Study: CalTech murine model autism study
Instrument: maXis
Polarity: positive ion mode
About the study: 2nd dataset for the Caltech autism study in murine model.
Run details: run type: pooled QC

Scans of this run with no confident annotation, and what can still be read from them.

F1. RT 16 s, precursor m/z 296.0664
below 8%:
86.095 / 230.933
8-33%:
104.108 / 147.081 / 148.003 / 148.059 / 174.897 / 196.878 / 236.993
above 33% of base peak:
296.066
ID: The ion is C8H20KNO6P+. A better scan would help confirm this.

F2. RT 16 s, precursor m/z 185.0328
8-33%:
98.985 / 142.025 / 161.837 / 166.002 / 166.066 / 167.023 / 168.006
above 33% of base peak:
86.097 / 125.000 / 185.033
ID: Tentative composition C5H10KN2O3+. This ion alone may not settle the call.
Peak assignments: 98.985 = C2H4KO2+ (C3H6N2O lost); 125.000 = C4H6KO2+ (CH4N2O lost); 168.006 = C5H7KNO3+ (NH3 lost); 185.033 = C5H10KN2O3+ precursor

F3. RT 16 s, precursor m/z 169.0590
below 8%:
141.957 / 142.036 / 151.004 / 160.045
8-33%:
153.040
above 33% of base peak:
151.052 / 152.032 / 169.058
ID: [M+Na]+ of C5H10N2O3; best candidate, uncertain: Glutamine, NC(=O)CCC(N)C(=O)O.
Structure candidates for C5H10N2O3 [M+Na]+, most likely first: 0.61 Glutamine, NC(=O)CCC(N)C(=O)O; 0.39 not listed
Peak assignments: 152.032 = C5H7NNaO3+ (NH3 lost); 169.058 = C5H10N2NaO3+ precursor

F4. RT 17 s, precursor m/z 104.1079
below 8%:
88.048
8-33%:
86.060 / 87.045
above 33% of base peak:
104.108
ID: Tentative composition C5H14NO+.

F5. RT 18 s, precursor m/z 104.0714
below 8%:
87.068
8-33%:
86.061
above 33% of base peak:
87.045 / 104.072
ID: The ion is C4H10NO2+. A better scan would help confirm this.

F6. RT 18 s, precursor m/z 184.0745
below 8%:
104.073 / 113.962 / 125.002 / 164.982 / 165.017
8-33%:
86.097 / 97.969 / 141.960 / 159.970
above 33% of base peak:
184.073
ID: The ion is C5H15NO4P+. A better scan would help confirm this.

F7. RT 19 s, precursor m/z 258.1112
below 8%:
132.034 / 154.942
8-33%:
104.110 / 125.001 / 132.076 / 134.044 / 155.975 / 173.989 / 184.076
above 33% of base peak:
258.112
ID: Tentative composition C8H21NO6P+.

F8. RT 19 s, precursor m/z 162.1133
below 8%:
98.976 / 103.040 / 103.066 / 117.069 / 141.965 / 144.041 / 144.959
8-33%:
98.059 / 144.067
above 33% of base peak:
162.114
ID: Losses from the precursor: C3H9N to 103.040.

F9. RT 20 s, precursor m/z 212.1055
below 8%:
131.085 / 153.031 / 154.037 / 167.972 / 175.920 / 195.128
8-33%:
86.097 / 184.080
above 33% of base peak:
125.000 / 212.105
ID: C7H19NO4P+; most likely C7H19NO4P as [M]+. No structure assigned.
Structure candidates for C7H19NO4P [M]+, most likely first: 0.44 2-[ethoxy(hydroxy)phosphoryl]oxyethyl-trimethylazanium, CCOP(=O)(O)OCC[N+](C)(C)C; 0.56 not listed
Peak assignments: 86.097 = C5H12N+; 125.000 = C2H6O4P+ (C5H13N lost); 153.031 = C4H10O4P+ (C3H9N lost); 212.105 = C7H19NO4P+ precursor

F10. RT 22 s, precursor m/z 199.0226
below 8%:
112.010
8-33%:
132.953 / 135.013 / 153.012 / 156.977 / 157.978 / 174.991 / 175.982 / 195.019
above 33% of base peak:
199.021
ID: Tentative composition C6H8NaO6+. This ion alone may not settle the call. Much of the strong signal is not assigned to this ion.

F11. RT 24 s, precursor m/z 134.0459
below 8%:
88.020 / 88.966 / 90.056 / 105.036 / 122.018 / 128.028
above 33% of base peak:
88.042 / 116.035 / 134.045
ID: Tentative composition C4H8NO4+. A better scan would help confirm this.
Structure candidates for C4H7NO4 [M+H]+, most likely first: 0.27 Aspartic acid, NC(CC(=O)O)C(=O)O; 0.06 Iminodiacetic acid, O=C(O)CNCC(=O)O; 0.67 not listed
Peak assignments: 90.056 = C3H8NO2+ (CO2 lost); 116.035 = C4H6NO3+ (H2O lost); 134.045 = C4H8NO4+ precursor

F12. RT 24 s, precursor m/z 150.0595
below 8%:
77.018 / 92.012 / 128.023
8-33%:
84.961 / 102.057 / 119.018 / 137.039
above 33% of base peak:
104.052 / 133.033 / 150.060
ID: Tentative composition C5H12NO2S+. A better scan would help confirm this.

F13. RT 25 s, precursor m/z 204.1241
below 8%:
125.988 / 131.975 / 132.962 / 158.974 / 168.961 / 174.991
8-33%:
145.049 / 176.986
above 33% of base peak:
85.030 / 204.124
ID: Tentative composition C9H18NO4+.

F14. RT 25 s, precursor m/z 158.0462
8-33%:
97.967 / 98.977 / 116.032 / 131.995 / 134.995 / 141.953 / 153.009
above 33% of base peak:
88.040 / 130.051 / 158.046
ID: Losses from the precursor: CO to 130.051.

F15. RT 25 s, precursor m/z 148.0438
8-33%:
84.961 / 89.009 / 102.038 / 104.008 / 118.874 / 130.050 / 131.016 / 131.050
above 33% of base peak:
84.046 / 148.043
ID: The ion is C5H10NO2S+. A better scan would help confirm this.

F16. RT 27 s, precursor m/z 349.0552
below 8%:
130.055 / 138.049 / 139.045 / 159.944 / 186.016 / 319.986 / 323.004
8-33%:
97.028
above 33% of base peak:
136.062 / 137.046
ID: [M+H]+ of C10H13N4O8P; best candidate, uncertain: Inosine-5'-monophosphate, O=c1nc[nH]c2c1ncn2C1OC(COP(=O)(O)O)C(O)C1O. Likely class: Purine nucleotides.
Structure candidates for C10H13N4O8P [M+H]+, most likely first: 0.65 Inosine-5'-monophosphate, O=c1nc[nH]c2c1ncn2C1OC(COP(=O)(O)O)C(O)C1O; 0.35 not listed
Peak assignments: 97.028 = C5H5O2+

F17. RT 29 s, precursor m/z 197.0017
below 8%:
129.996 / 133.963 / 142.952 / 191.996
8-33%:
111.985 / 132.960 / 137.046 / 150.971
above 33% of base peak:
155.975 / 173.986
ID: Likely inorganic or metal-containing ion.

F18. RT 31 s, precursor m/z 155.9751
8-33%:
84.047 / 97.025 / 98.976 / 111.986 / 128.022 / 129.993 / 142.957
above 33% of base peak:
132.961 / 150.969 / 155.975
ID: Likely inorganic or metal-containing ion.

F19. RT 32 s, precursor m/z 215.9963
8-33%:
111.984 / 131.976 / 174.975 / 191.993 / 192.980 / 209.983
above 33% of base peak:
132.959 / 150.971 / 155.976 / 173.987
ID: Likely inorganic or metal-containing ion.

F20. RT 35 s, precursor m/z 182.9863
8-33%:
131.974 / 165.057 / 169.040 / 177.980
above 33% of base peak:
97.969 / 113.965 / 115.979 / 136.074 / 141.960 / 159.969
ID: Likely inorganic or metal-containing ion.

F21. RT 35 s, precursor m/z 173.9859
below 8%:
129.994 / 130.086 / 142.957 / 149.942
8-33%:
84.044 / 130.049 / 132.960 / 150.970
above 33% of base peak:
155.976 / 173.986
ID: Likely inorganic or metal-containing ion.

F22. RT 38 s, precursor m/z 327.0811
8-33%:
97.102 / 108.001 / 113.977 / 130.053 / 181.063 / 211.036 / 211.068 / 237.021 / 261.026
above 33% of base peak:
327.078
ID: Tentative composition C11H16N2NaO8+. A better scan would help confirm this.

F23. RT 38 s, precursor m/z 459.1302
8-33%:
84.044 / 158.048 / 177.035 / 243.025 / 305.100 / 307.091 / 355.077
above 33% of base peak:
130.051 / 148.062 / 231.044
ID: Likely metal adduct ion.

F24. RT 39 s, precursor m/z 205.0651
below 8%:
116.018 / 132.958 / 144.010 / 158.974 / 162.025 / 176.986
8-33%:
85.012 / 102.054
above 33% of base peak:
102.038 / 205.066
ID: C7H13N2O3S+; most likely C7H12N2O3S as [M+H]+. No structure assigned. Likely class: Carboxylic acids and derivatives. A better scan would help confirm this.
Structure candidates for C7H12N2O3S [M+H]+, most likely first: 0.29 2-[(2-methyl-1,3-thiazolidine-4-carbonyl)amino]acetic acid, CC1NC(C(=O)NCC(=O)O)CS1; 0.71 not listed
Peak assignments: 85.012 = C4H5S+; 102.038 = C4H8NS+; 102.054 = C4H8NO2+; 205.066 = C7H13N2O3S+ precursor

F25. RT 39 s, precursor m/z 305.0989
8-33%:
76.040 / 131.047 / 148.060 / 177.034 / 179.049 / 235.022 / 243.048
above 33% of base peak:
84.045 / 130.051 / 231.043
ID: C11H17N2O8+; most likely C11H16N2O8 as [M+H]+. No structure assigned.
Structure candidates for C11H16N2O8 [M+H]+, most likely first: 0.13 spaglumic acid, CC(=O)NC(CC(=O)O)C(=O)NC(CCC(=O)O)C(=O)O; 0.08 CC(=O)NC(CC(=O)NC(CCC(=O)O)C(=O)O)C(=O)O; 0.79 not listed
Peak assignments: 76.040 = C2H6NO2+; 84.045 = C4H6NO+; 148.060 = C5H10NO4+; 243.048 = C10H11O7+ (CH6N2O lost)

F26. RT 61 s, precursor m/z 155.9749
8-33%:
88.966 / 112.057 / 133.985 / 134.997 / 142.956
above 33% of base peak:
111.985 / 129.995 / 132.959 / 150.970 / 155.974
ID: Likely inorganic or metal-containing ion.

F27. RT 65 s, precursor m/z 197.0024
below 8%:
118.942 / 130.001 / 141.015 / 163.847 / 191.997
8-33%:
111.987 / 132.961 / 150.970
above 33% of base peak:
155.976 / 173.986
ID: Likely inorganic or metal-containing ion.

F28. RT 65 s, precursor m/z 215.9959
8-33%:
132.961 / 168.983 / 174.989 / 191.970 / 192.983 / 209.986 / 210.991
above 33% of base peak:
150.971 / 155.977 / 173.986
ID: Likely inorganic or metal-containing ion.

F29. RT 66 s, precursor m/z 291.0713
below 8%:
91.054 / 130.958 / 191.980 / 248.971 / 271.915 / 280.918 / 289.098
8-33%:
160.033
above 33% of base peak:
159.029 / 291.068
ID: Likely Inosine, O=c1nc[nH]c2c1ncn2C1OC(CO)C(O)C1O (C10H12N4O5, [M+Na]+). Likely class: Purine nucleosides. This ion alone may not settle the call.
Peak assignments: 91.054 = C7H7+; 291.068 = C10H12N4NaO5+ precursor

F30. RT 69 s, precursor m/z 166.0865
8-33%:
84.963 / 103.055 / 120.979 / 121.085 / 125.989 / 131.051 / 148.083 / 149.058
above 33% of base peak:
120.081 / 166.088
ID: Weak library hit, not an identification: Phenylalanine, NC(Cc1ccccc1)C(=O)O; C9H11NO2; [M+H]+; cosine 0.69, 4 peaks. Candidate ion formulas, none certain: C9H12NO2+ 0.75. The first would be C9H11NO2 as [M+H]+. Assuming C9H12NO2+: fragments: 149.058 C9H9O2+, 120.081 C8H10N+, 103.055 C8H7+. Losses from the precursor: CH2O2 to 120.081.

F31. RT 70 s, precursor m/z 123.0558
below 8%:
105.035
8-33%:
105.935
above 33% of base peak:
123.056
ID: Tentative composition C6H7N2O+. A better scan would help confirm this.

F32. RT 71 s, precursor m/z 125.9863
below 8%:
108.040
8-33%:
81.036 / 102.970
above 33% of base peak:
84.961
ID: Likely calcium adduct ion: CaC3H4NO2+.

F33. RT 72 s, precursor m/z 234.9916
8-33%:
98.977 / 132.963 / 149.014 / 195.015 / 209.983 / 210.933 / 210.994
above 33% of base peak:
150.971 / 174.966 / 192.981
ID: Tentative composition C9H9Cl2O3+.
Peak assignments: 98.977 = C2H5Cl2+; 150.971 = C5H5Cl2O+ (C4H4O2 lost); 192.981 = C7H7Cl2O2+ (C2H2O lost)

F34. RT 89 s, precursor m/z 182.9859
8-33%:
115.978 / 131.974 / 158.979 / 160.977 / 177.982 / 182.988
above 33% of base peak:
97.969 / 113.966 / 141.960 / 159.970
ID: Likely inorganic or metal-containing ion.
